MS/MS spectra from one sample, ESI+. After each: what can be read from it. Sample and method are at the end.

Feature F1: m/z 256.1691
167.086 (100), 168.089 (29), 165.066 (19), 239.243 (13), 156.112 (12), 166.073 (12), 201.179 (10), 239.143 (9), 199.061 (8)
Composition C17H22NO+; not identified further. A better scan would help confirm this. (p = 0.97). It comes off at 3.7 min.

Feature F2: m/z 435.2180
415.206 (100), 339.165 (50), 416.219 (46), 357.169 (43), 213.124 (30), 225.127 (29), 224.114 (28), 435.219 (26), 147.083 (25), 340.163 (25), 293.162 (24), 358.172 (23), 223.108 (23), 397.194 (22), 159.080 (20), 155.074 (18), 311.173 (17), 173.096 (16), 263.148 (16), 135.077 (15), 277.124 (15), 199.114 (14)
Composition C24H32FO6+; not identified further. Much of the strong signal is not assigned to this ion. It comes off at 4.3 min.

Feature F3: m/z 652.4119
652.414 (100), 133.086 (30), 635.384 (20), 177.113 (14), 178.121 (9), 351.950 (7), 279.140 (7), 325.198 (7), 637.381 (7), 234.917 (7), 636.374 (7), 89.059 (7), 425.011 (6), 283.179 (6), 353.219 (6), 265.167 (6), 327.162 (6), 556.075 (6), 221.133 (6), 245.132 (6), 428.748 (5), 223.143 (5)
Precursor loses NH3 to 635.384. Tentative composition C28H62NO15+. Class: Organooxygen compounds. (p = 0.75). It comes off at 3.1 min.

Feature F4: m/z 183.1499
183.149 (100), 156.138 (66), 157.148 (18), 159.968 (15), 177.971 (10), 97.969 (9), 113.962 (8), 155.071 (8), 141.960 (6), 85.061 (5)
Precursor loses HCN to 156.138. Composition C10H19N2O+; not identified further. A better scan would help confirm this. It comes off at 3.4 min.

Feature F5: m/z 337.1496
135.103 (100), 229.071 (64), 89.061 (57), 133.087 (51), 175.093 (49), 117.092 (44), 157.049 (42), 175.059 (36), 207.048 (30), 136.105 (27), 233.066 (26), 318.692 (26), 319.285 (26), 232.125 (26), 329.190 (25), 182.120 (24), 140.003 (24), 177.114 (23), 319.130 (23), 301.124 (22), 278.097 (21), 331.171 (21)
Composition C14H25O9+; not identified further. A better scan would help confirm this. Much of the strong signal is not assigned to this ion. It comes off at 3.2 min.

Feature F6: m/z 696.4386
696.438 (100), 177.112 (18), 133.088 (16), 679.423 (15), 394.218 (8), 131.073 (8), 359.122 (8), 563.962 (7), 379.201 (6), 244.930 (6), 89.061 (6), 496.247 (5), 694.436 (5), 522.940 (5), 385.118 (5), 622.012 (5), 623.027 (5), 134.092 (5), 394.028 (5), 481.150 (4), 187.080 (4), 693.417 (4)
Tentative composition C30H66NO16+. It comes off at 3.2 min.

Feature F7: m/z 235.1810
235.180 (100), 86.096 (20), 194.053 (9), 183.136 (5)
C14H23N2O+; most likely C14H22N2O as [M+H]+. No structure assigned. (p = 0.80). It comes off at 3.9 min.

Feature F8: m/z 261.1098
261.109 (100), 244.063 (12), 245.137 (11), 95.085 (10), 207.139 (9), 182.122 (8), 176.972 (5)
Tentative composition C13H18NaO4+. A better scan would help confirm this. It comes off at 4.1 min.

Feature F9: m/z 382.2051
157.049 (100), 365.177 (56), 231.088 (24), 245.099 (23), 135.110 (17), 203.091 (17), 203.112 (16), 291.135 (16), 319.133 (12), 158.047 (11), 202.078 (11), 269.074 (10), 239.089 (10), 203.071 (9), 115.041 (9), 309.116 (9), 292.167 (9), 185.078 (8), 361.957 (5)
Precursor loses NH3 to 365.177. C16H32NO9+; most likely C16H28O9 as [M+NH4]+. No structure assigned. A better scan would help confirm this. (p = 0.88). It comes off at 4.0 min.

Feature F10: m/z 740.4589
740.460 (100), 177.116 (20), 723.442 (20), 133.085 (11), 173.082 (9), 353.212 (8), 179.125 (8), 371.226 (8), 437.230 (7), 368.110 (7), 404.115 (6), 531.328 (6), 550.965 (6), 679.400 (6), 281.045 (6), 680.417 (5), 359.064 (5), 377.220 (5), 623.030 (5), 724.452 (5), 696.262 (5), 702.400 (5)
Tentative composition C32H70NO17+. A better scan would help confirm this. (p = 0.73). It comes off at 3.3 min.

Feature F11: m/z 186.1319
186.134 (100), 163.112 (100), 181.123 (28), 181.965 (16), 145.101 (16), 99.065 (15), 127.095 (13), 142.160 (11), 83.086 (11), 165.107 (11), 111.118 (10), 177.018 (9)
By mass alone: 111.118 C8H15+, 83.086 C6H11+. No confident formula. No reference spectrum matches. It comes off at 3.6 min.

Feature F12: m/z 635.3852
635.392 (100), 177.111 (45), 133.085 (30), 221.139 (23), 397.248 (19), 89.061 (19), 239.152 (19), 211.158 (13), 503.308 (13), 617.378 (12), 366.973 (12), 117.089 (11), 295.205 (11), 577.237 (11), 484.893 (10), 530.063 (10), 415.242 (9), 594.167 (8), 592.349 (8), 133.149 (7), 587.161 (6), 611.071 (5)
Precursor loses H2O to 617.378. By mass alone: 89.061 C4H9O2+. Often a marker: 89.061 (polyethylene glycol unit); isomers are possible. Ranked ion formulas (unconfirmed): C34H55N2O9+ (62% of fragment height). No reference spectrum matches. It comes off at 3.2 min.

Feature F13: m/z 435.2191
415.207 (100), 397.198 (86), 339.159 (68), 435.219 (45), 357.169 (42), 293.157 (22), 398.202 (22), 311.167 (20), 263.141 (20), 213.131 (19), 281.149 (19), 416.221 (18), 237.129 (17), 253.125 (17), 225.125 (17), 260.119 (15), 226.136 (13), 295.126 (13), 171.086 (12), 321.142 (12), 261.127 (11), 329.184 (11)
Tentatively Triamcinolone acetonide, CC1(C)OC2CC3C4CCC5=CC(=O)C=CC5(C)C4(F)C(O)CC3(C)C2(C(=O)CO)O1 (C24H31FO6, [M+H]+). Class: Steroids and steroid derivatives. (p = 0.68). It comes off at 4.3 min.
Structure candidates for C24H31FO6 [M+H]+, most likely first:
0.68 Triamcinolone acetonide, CC1(C)OC2CC3C4CCC5=CC(=O)C=CC5(C)C4(F)C(O)CC3(C)C2(C(=O)CO)O1
0.32 not listed

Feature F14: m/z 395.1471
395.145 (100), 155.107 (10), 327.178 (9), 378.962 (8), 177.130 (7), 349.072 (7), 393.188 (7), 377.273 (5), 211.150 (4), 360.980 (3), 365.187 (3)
Composition C21H24NaO6+; not identified further. Another ion of the same compound would help confirm this. It comes off at 4.2 min.

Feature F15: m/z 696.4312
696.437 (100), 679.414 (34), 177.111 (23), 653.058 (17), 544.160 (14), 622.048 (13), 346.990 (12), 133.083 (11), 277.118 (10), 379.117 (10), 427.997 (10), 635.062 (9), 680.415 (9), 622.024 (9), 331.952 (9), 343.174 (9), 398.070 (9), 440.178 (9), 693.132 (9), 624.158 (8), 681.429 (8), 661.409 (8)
Tentative composition C30H66NO16+. A better scan would help confirm this. It comes off at 3.2 min.

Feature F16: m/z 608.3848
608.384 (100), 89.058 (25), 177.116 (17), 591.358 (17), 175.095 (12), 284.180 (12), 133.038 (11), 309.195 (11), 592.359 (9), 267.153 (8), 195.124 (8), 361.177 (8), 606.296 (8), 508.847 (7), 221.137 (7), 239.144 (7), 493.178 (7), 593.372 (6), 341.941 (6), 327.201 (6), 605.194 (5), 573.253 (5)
Precursor loses NH3 to 591.358. Tentative composition C26H58NO14+. A better scan would help confirm this. It comes off at 3.1 min.

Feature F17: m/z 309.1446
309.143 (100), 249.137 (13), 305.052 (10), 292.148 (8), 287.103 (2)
Tentative composition C15H21N2O5+. A better scan would help confirm this. It comes off at 3.1 min.

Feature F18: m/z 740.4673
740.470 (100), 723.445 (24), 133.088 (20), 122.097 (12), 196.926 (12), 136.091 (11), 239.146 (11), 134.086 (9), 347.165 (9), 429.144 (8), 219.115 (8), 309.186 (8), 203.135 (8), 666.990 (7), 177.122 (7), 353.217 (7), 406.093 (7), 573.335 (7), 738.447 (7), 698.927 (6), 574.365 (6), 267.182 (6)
Precursor loses NH3 to 723.445. By mass alone: 122.097 C8H12N+. No confident formula. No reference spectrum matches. It comes off at 3.3 min.

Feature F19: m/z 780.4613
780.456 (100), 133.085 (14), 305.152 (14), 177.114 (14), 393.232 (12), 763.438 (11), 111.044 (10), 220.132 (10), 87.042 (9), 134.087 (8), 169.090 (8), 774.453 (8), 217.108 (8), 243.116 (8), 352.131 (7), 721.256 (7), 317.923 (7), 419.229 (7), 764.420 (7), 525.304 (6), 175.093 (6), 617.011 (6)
Precursor loses NH3 to 763.438. No confident formula. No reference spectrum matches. It comes off at 3.3 min.

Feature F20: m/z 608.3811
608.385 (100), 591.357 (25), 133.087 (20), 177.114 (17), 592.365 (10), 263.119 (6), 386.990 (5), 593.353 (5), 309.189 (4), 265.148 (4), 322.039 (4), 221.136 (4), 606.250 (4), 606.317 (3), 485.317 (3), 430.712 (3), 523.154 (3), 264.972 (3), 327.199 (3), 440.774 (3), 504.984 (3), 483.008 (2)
Precursor loses NH3 to 591.357. Peaks explained: 591.357 C26H55O14+, 309.189 C14H29O7+, 221.136 C10H21O5+. Tentative composition C26H58NO14+. Class: Organooxygen compounds. (p = 0.75). It comes off at 3.1 min.

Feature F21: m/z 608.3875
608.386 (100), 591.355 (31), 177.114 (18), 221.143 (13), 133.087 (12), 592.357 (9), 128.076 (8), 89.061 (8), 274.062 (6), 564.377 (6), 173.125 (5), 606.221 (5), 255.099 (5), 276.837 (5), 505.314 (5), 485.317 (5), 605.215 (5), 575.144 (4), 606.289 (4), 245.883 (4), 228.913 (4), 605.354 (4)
Tentative composition C26H58NO14+. It comes off at 3.1 min.

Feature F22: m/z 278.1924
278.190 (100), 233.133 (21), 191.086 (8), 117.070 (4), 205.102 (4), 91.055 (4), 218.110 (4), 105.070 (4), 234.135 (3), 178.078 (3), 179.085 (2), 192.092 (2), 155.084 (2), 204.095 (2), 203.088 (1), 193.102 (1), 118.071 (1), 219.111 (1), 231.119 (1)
Precursor loses C2H7N to 233.133. Tentative composition C20H24N+. A better scan would help confirm this. (p = 0.72). It comes off at 4.2 min.

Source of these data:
Organism: Homo sapiens
Acquired on: maXis
Preparation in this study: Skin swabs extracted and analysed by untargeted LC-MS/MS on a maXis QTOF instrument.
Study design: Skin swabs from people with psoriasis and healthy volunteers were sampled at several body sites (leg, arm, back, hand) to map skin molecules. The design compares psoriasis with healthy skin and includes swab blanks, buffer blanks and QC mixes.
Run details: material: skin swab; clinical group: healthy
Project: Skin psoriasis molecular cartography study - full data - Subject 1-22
Keywords: Skin, Psoriasis
MassIVE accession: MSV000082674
